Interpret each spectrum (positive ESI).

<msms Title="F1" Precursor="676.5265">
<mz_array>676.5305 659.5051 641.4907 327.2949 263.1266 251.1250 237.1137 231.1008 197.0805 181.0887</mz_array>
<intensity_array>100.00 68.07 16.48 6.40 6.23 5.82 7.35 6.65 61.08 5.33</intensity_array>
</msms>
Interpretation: Tentative composition C39H75KNO5+. Another ion of the same compound would help confirm this. Estimated probability 0.83. RT 479 s.
Peak assignments: 197.0805 = C10H13O4+; 237.1137 = C13H17O4+; 641.4907 = C39H70KO4+; 659.5051 = C39H72KO5+; 676.5305 = C39H75KNO5+ (precursor)

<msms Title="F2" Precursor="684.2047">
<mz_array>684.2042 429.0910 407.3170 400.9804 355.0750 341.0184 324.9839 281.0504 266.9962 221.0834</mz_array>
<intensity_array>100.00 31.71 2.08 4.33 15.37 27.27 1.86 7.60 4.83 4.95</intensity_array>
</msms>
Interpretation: Likely siloxane background ion. Estimated probability 0.95. RT 480 s.

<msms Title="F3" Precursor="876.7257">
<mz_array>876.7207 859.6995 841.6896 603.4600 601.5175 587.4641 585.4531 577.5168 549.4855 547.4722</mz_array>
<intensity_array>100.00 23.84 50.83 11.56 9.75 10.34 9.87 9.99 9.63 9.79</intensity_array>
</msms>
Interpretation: Tentative composition C53H98NO8+. RT 480 s.
Peak assignments: 547.4722 = C35H63O4+; 549.4855 = C35H65O4+; 577.5168 = C37H69O4+; 587.4641 = C37H63O5+; 601.5175 = C39H69O4+; 603.4600 = C37H63O6+; 841.6896 = C53H93O7+; 859.6995 = C53H95O8+; 876.7207 = C53H98NO8+ (precursor)

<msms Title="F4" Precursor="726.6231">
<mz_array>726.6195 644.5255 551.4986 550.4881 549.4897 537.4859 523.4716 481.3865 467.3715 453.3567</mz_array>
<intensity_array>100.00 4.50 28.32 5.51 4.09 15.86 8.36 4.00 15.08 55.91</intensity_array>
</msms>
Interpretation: Tentative composition C43H84NO7+. RT 481 s.
Peak assignments: 453.3567 = C27H49O5+; 467.3715 = C28H51O5+; 481.3865 = C29H53O5+; 523.4716 = C33H63O4+; 537.4859 = C34H65O4+; 549.4897 = C35H65O4+; 551.4986 = C35H67O4+; 726.6195 = C43H84NO7+ (precursor)

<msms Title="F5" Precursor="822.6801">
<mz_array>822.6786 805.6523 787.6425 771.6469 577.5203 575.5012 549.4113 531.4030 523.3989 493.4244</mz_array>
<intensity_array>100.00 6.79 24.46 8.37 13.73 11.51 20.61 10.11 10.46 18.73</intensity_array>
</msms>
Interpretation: Tentative composition C49H92NO8+. RT 482 s.
Peak assignments: 493.4244 = C31H57O4+; 523.3989 = C31H55O6+; 549.4113 = C33H57O6+; 575.5012 = C37H67O4+; 577.5203 = C37H69O4+; 787.6425 = C49H87O7+; 805.6523 = C49H89O8+; 822.6786 = C49H92NO8+ (precursor)

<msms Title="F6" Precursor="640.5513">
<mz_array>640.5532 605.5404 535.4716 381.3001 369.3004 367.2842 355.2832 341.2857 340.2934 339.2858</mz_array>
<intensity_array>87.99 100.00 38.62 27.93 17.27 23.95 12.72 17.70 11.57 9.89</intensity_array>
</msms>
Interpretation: Tentative composition C38H74NO6+. Estimated probability 0.68. RT 484 s.
Peak assignments: 341.2857 = C24H37O+; 355.2832 = C21H39O4+; 367.2842 = C22H39O4+; 369.3004 = C22H41O4+; 381.3001 = C23H41O4+; 535.4716 = C34H63O4+; 640.5532 = C38H74NO6+ (precursor)

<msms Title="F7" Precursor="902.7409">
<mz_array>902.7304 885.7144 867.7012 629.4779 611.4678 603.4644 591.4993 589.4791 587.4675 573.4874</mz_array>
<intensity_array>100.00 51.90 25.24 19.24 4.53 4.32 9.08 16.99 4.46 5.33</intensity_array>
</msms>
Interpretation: Tentative composition C55H100NO8+. RT 485 s.
Peak assignments: 573.4874 = C37H65O4+; 587.4675 = C37H63O5+; 589.4791 = C37H65O5+; 591.4993 = C37H67O5+; 603.4644 = C37H63O6+; 629.4779 = C39H65O6+; 867.7012 = C55H95O7+; 885.7144 = C55H97O8+

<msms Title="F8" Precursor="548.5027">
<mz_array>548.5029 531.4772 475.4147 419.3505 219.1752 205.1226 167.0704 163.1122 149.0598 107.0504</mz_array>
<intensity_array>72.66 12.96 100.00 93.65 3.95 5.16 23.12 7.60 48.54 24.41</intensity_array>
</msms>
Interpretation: [M+NH4]+ of C35H62O3; probably Irganox 1076, CCCCCCCCCCCCCCCCCCOC(=O)CCc1cc(C(C)(C)C)c(O)c(C(C)(C)C)c1 or a near isomer. Likely class: Fatty Acyls. Estimated probability 0.81. RT 486 s.
Ranked candidates for C35H62O3 [M+NH4]+: Irganox 1076, CCCCCCCCCCCCCCCCCCOC(=O)CCc1cc(C(C)(C)C)c(O)c(C(C)(C)C)c1, p=0.81; none of these, p=0.19
Peak assignments: 107.0504 = C7H7O+; 149.0598 = C9H9O2+; 163.1122 = C11H15O+; 167.0704 = C9H11O3+; 205.1226 = C13H17O2+; 419.3505 = C27H47O3+; 475.4147 = C31H55O3+; 531.4772 = C35H63O3+; 548.5029 = C35H66NO3+ (precursor)

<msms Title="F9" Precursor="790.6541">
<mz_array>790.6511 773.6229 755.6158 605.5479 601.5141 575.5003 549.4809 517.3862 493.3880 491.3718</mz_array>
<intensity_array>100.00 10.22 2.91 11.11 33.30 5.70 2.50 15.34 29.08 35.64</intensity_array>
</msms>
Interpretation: Tentative composition C48H88NO7+. RT 487 s.
Peak assignments: 491.3718 = C30H51O5+; 493.3880 = C30H53O5+; 517.3862 = C32H53O5+; 575.5003 = C37H67O4+; 601.5141 = C39H69O4+; 605.5479 = C39H73O4+; 755.6158 = C48H83O6+; 773.6229 = C48H85O7+; 790.6511 = C48H88NO7+ (precursor)

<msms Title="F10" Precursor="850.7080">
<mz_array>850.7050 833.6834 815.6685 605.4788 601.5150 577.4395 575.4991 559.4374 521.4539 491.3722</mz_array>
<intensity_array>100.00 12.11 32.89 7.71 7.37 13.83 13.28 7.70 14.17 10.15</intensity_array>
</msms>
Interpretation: Tentative composition C51H96NO8+. RT 487 s.
Peak assignments: 491.3722 = C30H51O5+; 521.4539 = C33H61O4+; 575.4991 = C37H67O4+; 601.5150 = C39H69O4+; 605.4788 = C37H65O6+; 815.6685 = C51H91O7+; 833.6834 = C51H93O8+; 850.7050 = C51H96NO8+ (precursor)

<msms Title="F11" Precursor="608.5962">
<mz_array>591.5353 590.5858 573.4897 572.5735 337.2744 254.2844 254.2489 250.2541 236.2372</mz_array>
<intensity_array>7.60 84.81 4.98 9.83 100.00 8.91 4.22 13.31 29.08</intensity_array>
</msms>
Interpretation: Composition C39H78NO3+; not identified further. Likely class: Sphingolipids. Estimated probability 0.99. RT 489 s.
Peak assignments: 236.2372 = C16H30N+; 250.2541 = C17H32N+; 254.2489 = C16H32NO+; 254.2844 = C17H36N+; 572.5735 = C39H74NO+; 590.5858 = C39H76NO2+

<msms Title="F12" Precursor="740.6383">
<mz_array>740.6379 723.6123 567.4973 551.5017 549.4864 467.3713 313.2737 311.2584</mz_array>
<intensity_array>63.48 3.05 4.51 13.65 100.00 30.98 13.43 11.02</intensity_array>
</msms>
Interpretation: Likely formula C44H82O7 ([M+NH4]+, ion C44H86NO7+). Likely class: Glycerolipids. Estimated probability 0.79. RT 490 s.
Ranked candidates for C44H82O7 [M+NH4]+: CCCCCCCCCCCCCCCC(=O)OCC(COC(=O)CCCCCCCCCCCCCCC)OC(=O)CC(C)C(C)C(C)C=O, p=0.14; none of these, p=0.86
Peak assignments: 311.2584 = C19H35O3+; 313.2737 = C19H37O3+; 467.3713 = C28H51O5+; 549.4864 = C35H65O4+; 551.5017 = C35H67O4+; 567.4973 = C35H67O5+; 740.6379 = C44H86NO7+ (precursor)

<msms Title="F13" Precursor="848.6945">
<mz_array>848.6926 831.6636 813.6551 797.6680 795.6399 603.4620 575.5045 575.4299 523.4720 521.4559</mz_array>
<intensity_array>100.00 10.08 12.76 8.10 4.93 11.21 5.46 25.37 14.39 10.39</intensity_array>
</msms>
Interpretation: Tentative composition C51H94NO8+. RT 490 s.
Peak assignments: 521.4559 = C33H61O4+; 523.4720 = C33H63O4+; 575.4299 = C35H59O6+; 575.5045 = C37H67O4+; 603.4620 = C37H63O6+; 813.6551 = C51H89O7+; 831.6636 = C51H91O8+; 848.6926 = C51H94NO8+ (precursor)

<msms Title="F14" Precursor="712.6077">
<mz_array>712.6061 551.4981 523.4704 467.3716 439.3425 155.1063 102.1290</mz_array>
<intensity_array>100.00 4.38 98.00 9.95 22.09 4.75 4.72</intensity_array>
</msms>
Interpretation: Tentative composition C42H82NO7+. RT 492 s.
Peak assignments: 155.1063 = C9H15O2+; 439.3425 = C26H47O5+; 467.3716 = C28H51O5+; 523.4704 = C33H63O4+; 712.6061 = C42H82NO7+ (precursor)

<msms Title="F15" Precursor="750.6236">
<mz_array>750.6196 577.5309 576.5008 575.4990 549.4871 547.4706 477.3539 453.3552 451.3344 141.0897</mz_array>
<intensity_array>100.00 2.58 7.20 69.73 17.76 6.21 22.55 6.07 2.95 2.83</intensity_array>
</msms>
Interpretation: Tentative composition C45H84NO7+. RT 493 s.
Peak assignments: 141.0897 = C8H13O2+; 453.3552 = C27H49O5+; 477.3539 = C29H49O5+; 547.4706 = C35H63O4+; 549.4871 = C35H65O4+; 575.4990 = C37H67O4+; 750.6196 = C45H84NO7+ (precursor)

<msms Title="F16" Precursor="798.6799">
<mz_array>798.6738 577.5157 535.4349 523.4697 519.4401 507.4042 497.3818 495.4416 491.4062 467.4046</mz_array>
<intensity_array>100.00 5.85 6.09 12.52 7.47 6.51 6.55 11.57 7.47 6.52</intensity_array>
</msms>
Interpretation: Tentative composition C47H92NO8+. RT 493 s.
Peak assignments: 495.4416 = C31H59O4+; 497.3818 = C29H53O6+; 523.4697 = C33H63O4+; 577.5157 = C37H69O4+; 798.6738 = C47H92NO8+ (precursor)

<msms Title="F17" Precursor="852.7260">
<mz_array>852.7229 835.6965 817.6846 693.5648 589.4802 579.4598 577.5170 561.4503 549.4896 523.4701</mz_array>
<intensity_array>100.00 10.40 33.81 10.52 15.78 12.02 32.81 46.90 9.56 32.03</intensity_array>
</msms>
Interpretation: Tentative composition C51H98NO8+. Likely class: Glycerolipids. Estimated probability 0.86. RT 495 s.
Peak assignments: 523.4701 = C33H63O4+; 549.4896 = C35H65O4+; 577.5170 = C37H69O4+; 579.4598 = C35H63O6+; 693.5648 = C42H77O7+; 817.6846 = C51H93O7+; 835.6965 = C51H95O8+; 852.7229 = C51H98NO8+ (precursor)

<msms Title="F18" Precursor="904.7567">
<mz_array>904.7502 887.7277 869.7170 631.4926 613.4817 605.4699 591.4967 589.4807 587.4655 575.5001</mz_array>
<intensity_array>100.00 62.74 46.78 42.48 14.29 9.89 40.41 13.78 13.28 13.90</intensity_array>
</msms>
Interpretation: Not annotated. RT 495 s.

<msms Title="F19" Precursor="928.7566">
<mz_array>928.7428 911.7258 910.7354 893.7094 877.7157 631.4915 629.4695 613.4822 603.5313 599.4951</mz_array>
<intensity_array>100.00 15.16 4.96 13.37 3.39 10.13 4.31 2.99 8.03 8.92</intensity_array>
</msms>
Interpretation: Tentative composition C57H102NO8+. This scan alone may not settle the call. Estimated probability 0.82. RT 501 s.
Peak assignments: 603.5313 = C39H71O4+; 613.4822 = C39H65O5+; 631.4915 = C39H67O6+; 911.7258 = C57H99O8+

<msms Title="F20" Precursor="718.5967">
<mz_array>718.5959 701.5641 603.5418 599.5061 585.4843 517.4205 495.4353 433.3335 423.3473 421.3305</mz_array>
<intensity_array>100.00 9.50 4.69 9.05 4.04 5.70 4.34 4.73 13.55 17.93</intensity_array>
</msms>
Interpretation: Tentative composition C44H80NO6+. Estimated probability 0.62. RT 503 s.
Peak assignments: 421.3305 = C26H45O4+; 423.3473 = C26H47O4+; 433.3335 = C27H45O4+; 517.4205 = C33H57O4+; 585.4843 = C38H65O4+; 599.5061 = C39H67O4+; 718.5959 = C44H80NO6+ (precursor)

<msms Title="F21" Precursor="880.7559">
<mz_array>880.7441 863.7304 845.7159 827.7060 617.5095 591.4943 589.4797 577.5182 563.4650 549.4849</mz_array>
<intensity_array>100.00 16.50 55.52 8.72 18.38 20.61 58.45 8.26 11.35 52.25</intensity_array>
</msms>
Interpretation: Composition C53H102NO8+; not identified further. Likely class: Glycerolipids. Estimated probability 0.93. RT 503 s.
Peak assignments: 549.4849 = C35H65O4+; 563.4650 = C35H63O5+; 577.5182 = C37H69O4+; 591.4943 = C37H67O5+; 827.7060 = C53H95O6+; 845.7159 = C53H97O7+; 863.7304 = C53H99O8+

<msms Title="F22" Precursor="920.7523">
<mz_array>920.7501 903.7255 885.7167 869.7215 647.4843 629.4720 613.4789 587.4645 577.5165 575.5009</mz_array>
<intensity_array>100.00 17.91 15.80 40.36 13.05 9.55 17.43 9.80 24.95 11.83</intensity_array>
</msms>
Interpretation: Tentative composition C55H102NO9+. Likely class: Glycerolipids. Estimated probability 0.78. RT 504 s.
Peak assignments: 575.5009 = C37H67O4+; 577.5165 = C37H69O4+; 587.4645 = C37H63O5+; 647.4843 = C39H67O7+; 885.7167 = C55H97O8+; 903.7255 = C55H99O9+; 920.7501 = C55H102NO9+ (precursor)

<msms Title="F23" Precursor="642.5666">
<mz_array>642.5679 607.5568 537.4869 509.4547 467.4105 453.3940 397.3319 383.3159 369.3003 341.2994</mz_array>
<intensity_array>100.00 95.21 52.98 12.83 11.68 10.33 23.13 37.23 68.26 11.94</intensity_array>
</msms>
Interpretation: Tentative composition C38H76NO6+. Estimated probability 0.87. RT 504 s.
Peak assignments: 369.3003 = C22H41O4+; 383.3159 = C23H43O4+; 397.3319 = C24H45O4+; 453.3940 = C28H53O4+; 467.4105 = C29H55O4+; 509.4547 = C32H61O4+; 537.4869 = C34H65O4+; 642.5679 = C38H76NO6+ (precursor)

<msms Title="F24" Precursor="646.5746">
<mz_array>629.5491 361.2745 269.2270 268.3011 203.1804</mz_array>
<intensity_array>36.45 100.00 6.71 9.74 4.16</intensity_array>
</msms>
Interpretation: Tentative composition C41H76NO4+. RT 504 s.
Peak assignments: 203.1804 = C15H23+; 268.3011 = C18H38N+; 269.2270 = C20H29+; 361.2745 = C23H37O3+; 629.5491 = C41H73O4+

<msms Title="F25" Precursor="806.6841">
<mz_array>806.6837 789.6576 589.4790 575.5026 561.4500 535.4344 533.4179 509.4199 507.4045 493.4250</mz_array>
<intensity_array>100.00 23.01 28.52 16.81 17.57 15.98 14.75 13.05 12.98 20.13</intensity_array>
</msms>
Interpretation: Tentative composition C49H92NO7+. RT 506 s.
Peak assignments: 493.4250 = C31H57O4+; 507.4045 = C31H55O5+; 509.4199 = C31H57O5+; 533.4179 = C33H57O5+; 535.4344 = C33H59O5+; 561.4500 = C35H61O5+; 575.5026 = C37H67O4+; 589.4790 = C37H65O5+; 789.6576 = C49H89O7+; 806.6837 = C49H92NO7+ (precursor)

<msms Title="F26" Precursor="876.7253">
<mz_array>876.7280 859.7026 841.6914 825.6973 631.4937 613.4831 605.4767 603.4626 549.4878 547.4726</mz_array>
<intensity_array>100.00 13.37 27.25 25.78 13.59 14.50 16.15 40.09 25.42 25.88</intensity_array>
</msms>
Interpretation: Likely formula C53H94O8 ([M+NH4]+, ion C53H98NO8+). Estimated probability 0.98. RT 510 s.
Peak assignments: 547.4726 = C35H63O4+; 549.4878 = C35H65O4+; 603.4626 = C37H63O6+; 605.4767 = C37H65O6+; 631.4937 = C39H67O6+; 841.6914 = C53H93O7+; 859.7026 = C53H95O8+; 876.7280 = C53H98NO8+ (precursor)

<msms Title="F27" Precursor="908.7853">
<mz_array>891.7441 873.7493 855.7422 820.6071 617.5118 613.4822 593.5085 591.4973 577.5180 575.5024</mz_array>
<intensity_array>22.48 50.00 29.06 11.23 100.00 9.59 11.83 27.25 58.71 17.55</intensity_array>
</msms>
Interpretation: Composition C55H106NO8+; not identified further. Likely class: Glycerolipids. Estimated probability 0.96. RT 511 s.
Peak assignments: 575.5024 = C37H67O4+; 577.5180 = C37H69O4+; 591.4973 = C37H67O5+; 593.5085 = C37H69O5+; 855.7422 = C55H99O6+; 873.7493 = C55H101O7+

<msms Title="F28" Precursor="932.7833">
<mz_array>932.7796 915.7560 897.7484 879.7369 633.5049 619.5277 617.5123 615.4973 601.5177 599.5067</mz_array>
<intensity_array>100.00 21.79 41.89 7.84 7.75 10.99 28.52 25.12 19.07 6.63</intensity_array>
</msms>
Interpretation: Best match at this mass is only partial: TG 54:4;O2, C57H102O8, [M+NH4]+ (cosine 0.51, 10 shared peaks). Losses from the precursor: NH3 to 915.7560, H2O + NH3 to 897.7484. RT 511 s.

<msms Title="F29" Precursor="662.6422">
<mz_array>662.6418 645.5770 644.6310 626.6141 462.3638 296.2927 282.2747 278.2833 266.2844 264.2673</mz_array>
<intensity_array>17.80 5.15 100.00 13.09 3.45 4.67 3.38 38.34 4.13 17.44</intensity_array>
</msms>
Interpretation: Tentatively the lipid Cer 43:2;O2 (C43H83NO3, [M+H]+). Estimated probability 0.58. RT 512 s.
Peak assignments: 264.2673 = C18H34N+; 266.2844 = C18H36N+; 278.2833 = C19H36N+; 296.2927 = C19H38NO+; 644.6310 = C43H82NO2+; 662.6418 = C43H84NO3+ (precursor)

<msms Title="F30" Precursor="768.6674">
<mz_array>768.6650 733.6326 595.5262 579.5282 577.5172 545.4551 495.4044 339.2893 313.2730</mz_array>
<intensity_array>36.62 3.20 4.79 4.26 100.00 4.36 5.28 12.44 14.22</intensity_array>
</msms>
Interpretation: Tentative composition C46H90NO7+. RT 515 s.
Peak assignments: 313.2730 = C19H37O3+; 339.2893 = C21H39O3+; 495.4044 = C30H55O5+; 577.5172 = C37H69O4+; 595.5262 = C37H71O5+; 768.6650 = C46H90NO7+ (precursor)

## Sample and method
Species: Homo sapiens
Sample metadata: dose: 1 uM; time: 7 days; material: white adipose tissue; method: positive ion mode
Data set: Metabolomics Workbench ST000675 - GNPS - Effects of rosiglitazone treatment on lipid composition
